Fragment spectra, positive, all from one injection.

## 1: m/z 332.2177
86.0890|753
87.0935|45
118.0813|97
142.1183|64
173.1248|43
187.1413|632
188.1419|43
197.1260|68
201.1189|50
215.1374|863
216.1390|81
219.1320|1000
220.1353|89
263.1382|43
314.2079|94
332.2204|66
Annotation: Ion C15H30N3O5+, likely [M+H]+ of C15H29N3O5; structure open. This scan alone may not settle the call. Retention time: 2.3 min.
Peak assignments: m/z 215.1374 C10H19N2O3+ (C5H11NO2 lost) | m/z 219.1320 C9H19N2O4+ (C6H11NO lost) | m/z 314.2079 C15H28N3O4+ (H2O lost) | m/z 332.2204 C15H30N3O5+ (precursor)

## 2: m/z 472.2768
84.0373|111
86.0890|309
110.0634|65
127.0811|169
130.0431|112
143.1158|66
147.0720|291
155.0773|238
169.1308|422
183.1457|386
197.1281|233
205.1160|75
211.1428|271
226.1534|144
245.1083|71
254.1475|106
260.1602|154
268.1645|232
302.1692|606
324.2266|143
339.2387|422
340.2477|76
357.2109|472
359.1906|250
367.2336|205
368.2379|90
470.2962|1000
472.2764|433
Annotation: Ion C21H38N5O7+, likely [M+H]+ of C21H37N5O7; structure open. Likely class: Polypeptides. Retention time: 2.3 min.
Peak assignments: m/z 197.1281 C10H17N2O2+ | m/z 211.1428 C11H19N2O2+ | m/z 226.1534 C11H20N3O2+ | m/z 254.1475 C12H20N3O3+ | m/z 260.1602 C11H22N3O4+ | m/z 268.1645 C13H22N3O3+ | m/z 302.1692 C13H24N3O5+ (C8H14N2O2 lost) | m/z 324.2266 C17H30N3O3+ (C4H8N2O4 lost) | m/z 357.2109 C16H29N4O5+ (C5H9NO2 lost) | m/z 359.1906 C15H27N4O6+ (C6H11NO lost) | m/z 367.2336 C18H31N4O4+ (C3H7NO3 lost) | m/z 472.2764 C21H38N5O7+ (precursor)

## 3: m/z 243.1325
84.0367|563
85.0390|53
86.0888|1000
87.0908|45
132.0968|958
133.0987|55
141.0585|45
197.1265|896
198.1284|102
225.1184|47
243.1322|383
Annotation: Best ion formula, uncertain: C11H19N2O4+. Some main peaks are unassigned, so the spectrum may be mixed. Retention time: 2.3 min.

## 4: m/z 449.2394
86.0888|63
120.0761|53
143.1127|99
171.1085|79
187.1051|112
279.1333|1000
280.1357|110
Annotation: Best ion formula, uncertain: C22H33N4O6+. Retention time: 2.3 min.
Peak assignments: m/z 120.0761 C3H10N3O2+ | m/z 279.1333 C14H19N2O4+ (C8H14N2O2 lost)

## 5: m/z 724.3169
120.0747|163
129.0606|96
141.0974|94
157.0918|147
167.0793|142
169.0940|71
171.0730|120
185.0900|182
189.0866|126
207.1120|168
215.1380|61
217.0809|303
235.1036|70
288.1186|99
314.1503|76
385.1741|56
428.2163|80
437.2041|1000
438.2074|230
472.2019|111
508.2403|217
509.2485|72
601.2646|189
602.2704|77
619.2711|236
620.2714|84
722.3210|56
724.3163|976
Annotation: Ion C31H46N7O13+, likely [M+H]+ of C31H45N7O13; structure open. Retention time: 2.4 min.
Candidates for C31H45N7O13 [M+H]+, with the chance of each: CC(NC(=O)C(CCC(=O)O)NC(=O)C(N)CO)C(=O)N1CCCC1C(=O)NC(CO)C(=O)NC(Cc1ccccc1)C(=O)NC(CO)C(=O)O (in silico): 16% | CC(NC(=O)C(CO)NC(=O)C(N)CCC(=O)O)C(=O)N1CCCC1C(=O)NC(CO)C(=O)NC(Cc1ccccc1)C(=O)NC(CO)C(=O)O (in silico): 4% | not listed: 80%
Peak assignments: m/z 185.0900 C6H11N5O2+• | m/z 207.1120 C11H15N2O2+ | m/z 215.1380 C10H19N2O3+ | m/z 235.1036 C7H15N4O5+ | m/z 428.2163 C23H30N3O5+ | m/z 601.2646 C28H37N6O9+ (C3H9NO4 lost) | m/z 619.2711 C28H39N6O10+ (C3H7NO3 lost) | m/z 620.2714 C25H42N5O13+ (C6H4N2 lost) | m/z 724.3163 C31H46N7O13+ (precursor)

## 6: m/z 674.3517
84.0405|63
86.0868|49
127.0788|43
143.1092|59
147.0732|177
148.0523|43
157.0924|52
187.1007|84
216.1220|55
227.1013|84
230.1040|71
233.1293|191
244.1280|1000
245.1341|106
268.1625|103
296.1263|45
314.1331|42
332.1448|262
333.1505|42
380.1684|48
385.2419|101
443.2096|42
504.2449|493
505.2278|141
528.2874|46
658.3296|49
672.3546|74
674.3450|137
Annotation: Best ion formula, uncertain: C32H48N7O9+. Retention time: 2.4 min.
Candidates for C32H47N7O9 [M+H]+, with the chance of each: CC(N)C(=O)NC(C(=O)N1CCCC1C(=O)NC(Cc1ccc(O)cc1)C(=O)N1CCCC1C(=O)NC(CCC(N)=O)C(=O)O)C(C)C: 20% | not listed: 80%
Peak assignments: m/z 216.1220 C10H18NO4+ | m/z 227.1013 C10H15N2O4+ | m/z 230.1040 C11H12N5O+ | m/z 233.1293 C13H17N2O2+ | m/z 443.2096 C19H31N4O8+ | m/z 505.2278 C24H33N4O8+ (C8H15N3O lost) | m/z 674.3450 C32H48N7O9+ (precursor)

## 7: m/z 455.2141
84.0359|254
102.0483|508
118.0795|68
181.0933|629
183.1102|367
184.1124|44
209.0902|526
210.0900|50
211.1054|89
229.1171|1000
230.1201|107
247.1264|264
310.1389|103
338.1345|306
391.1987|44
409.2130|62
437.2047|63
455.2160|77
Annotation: Ion C20H31N4O8+, likely [M+H]+ of C20H30N4O8; structure open. Retention time: 2.4 min.
Peak assignments: m/z 181.0933 C4H13N4O4+ | m/z 209.0902 C10H13N2O3+ | m/z 210.0900 C14H12NO+ | m/z 229.1171 C10H17N2O4+ | m/z 247.1264 C10H19N2O5+ | m/z 310.1389 C14H20N3O5+ (C6H11NO3 lost) | m/z 338.1345 C15H20N3O6+ (C5H11NO2 lost) | m/z 391.1987 C19H27N4O5+ (CH2O2 + H2O lost) | m/z 437.2047 C20H29N4O7+ (H2O lost) | m/z 455.2160 C20H31N4O8+ (precursor)

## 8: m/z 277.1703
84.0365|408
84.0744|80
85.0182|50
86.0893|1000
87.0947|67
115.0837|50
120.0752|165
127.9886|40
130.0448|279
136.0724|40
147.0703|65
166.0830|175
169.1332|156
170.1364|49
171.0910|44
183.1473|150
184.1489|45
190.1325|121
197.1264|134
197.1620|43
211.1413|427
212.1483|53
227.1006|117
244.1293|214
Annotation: Best ion formula, uncertain: C19H21N2+. This scan alone may not settle the call. Some main peaks are unassigned, so the spectrum may be mixed. Retention time: 2.4 min.

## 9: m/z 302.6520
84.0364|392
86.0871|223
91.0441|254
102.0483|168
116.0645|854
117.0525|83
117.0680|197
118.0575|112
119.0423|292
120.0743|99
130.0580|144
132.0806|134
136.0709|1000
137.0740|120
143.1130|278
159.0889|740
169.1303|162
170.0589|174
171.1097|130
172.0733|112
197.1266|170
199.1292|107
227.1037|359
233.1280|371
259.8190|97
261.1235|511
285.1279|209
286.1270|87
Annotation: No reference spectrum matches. Formula: undetermined. Retention time: 2.4 min.

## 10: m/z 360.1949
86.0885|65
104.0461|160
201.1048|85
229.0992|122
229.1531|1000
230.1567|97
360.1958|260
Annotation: Ion C16H30N3O4S+, likely [M+H]+ of C16H29N3O4S; structure open. Retention time: 2.4 min.
Candidates for C16H29N3O4S [M+H]+, with the chance of each: Met-Pro-Ile, CCC(C)C(NC(=O)C1CCCN1C(=O)C(N)CCSC)C(=O)O: 26% | Met-Pro-Leu, CSCCC(N)C(=O)N1CCCC1C(=O)NC(CC(C)C)C(=O)O: 21% | not listed: 53%
Peak assignments: m/z 201.1048 C9H17N2OS+ (C7H13NO3 lost) | m/z 229.0992 C10H17N2O2S+ (C6H13NO2 lost) | m/z 229.1531 C11H21N2O3+ (C5H9NOS lost) | m/z 360.1958 C16H30N3O4S+ (precursor)

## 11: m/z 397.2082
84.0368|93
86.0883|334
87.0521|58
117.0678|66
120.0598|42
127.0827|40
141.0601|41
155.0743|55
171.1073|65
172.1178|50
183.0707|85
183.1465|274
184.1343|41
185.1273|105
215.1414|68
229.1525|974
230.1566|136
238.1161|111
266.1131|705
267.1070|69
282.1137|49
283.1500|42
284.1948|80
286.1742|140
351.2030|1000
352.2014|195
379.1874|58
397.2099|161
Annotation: Ion C18H29N4O6+, likely [M+H]+ of C18H28N4O6; structure open. Retention time: 2.4 min.
Peak assignments: m/z 185.1273 C9H17N2O2+ | m/z 215.1414 C15H19O+ (C3H10N4O5 lost) | m/z 229.1525 C11H21N2O3+ (C7H8N2O3 lost) | m/z 238.1161 C11H16N3O3+ (C7H13NO3 lost) | m/z 266.1131 C12H16N3O4+ (C6H13NO2 lost) | m/z 267.1070 C11H15N4O4+ (C7H14O2 lost) | m/z 282.1137 C17H16NO3+ (CH13N3O3 lost) | m/z 284.1948 C14H26N3O3+ (C4H3NO3 lost) | m/z 286.1742 C13H24N3O4+ (C5H5NO2 lost) | m/z 351.2030 C17H27N4O4+ (CH2O2 lost) | m/z 397.2099 C18H29N4O6+ (precursor)

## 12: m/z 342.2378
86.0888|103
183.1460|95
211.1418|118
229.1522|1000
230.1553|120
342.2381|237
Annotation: [M+H]+ of C17H31N3O4; a weak lead is diprotin A, CCC(C)C(N)C(=O)N1CCCC1C(=O)NC(C(=O)O)C(C)CC or something close to it. This scan alone may not settle the call. Retention time: 2.5 min.
Candidates for C17H31N3O4 [M+H]+, with the chance of each: diprotin A, CCC(C)C(N)C(=O)N1CCCC1C(=O)NC(C(=O)O)C(C)CC: 14% | not listed: 86%
Peak assignments: m/z 229.1522 C11H21N2O3+ (C6H11NO lost) | m/z 342.2381 C17H32N3O4+ (precursor)

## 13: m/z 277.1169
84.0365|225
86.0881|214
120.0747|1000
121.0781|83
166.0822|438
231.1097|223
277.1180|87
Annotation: Ion formula C14H17N2O4+; adduct and structure open. This scan alone may not settle the call. Some main peaks are unassigned, so the spectrum may be mixed. Retention time: 2.5 min.

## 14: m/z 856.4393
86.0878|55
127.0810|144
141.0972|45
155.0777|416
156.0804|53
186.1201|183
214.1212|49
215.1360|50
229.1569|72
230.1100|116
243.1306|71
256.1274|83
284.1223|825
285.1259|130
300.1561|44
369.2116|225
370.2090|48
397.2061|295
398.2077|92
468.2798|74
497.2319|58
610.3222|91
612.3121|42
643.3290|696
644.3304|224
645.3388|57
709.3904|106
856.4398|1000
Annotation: Ion C37H62N9O14+, likely [M+H]+ of C37H61N9O14; structure open. Retention time: 2.5 min.
Candidates for C37H61N9O14 [M+H]+, with the chance of each: CCC(C)C(NC(=O)C(CCC(=O)O)NC(=O)CNC(=O)C1CCCN1C(=O)C(NC(=O)C(N)CC(N)=O)C(C)C)C(=O)NC(C(=O)NC(CCC(=O)O)C(=O)O)C(C)C (in silico): 7% | CC(C)CC(NC(=O)C(CCC(=O)O)NC(=O)CNC(=O)C1CCCN1C(=O)C(NC(=O)C(N)CC(N)=O)C(C)C)C(=O)NC(C(=O)NC(CCC(=O)O)C(=O)O)C(C)C (in silico): 4% | not listed: 89%
Peak assignments: m/z 214.1212 C14H16NO+ | m/z 229.1569 C16H21O+ | m/z 856.4398 C37H62N9O14+ (precursor)

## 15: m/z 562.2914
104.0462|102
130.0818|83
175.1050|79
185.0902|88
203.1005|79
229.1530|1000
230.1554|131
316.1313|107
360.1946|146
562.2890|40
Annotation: Ion C24H44N5O8S+, likely [M+H]+ of C24H43N5O8S; structure open. Retention time: 2.5 min.
Peak assignments: m/z 229.1530 C11H21N2O3+ | m/z 316.1313 C13H22N3O4S+ | m/z 360.1946 C16H30N3O4S+ | m/z 562.2890 C24H44N5O8S+ (precursor)

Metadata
Study organism: Homo sapiens
MS platform: maXis
This injection: material: culture supernatant; extract: SPE, 100% methanol elution; method: C18 reverse phase, positive ESI, maXis Impact HD; strain: Streptococcus gallolyticus TX20005; setting: aerobic; medium: tryptic soy broth
Data set: HMP cultures full set
MassIVE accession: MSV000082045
